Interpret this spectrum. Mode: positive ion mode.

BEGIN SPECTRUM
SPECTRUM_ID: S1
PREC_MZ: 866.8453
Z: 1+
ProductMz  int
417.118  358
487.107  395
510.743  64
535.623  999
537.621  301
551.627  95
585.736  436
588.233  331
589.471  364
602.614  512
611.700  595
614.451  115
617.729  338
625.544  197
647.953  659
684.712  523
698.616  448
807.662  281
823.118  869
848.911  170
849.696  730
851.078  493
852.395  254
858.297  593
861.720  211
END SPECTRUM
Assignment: Best ion formula, uncertain: C55H110NO5+. What was isolated is the M+2 isotope of that ion. Retention time: 73.0 min.

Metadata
Source: Homo sapiens
MS platform: LTQ Orbitrap Velos
Study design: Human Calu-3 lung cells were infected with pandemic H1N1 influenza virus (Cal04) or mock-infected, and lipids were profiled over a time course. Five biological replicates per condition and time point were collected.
Run details: time: 36 h; strain: Calu-3; extract: MPLEx chloroform/methanol, organic phase (lipids); method: lipidomics LC-MS/MS, positive mode, C18 column, LTQ Orbitrap Velos; treatment: pandemic H1N1 influenza virus (Cal04); material: cultured lung cells, lipid extract
Data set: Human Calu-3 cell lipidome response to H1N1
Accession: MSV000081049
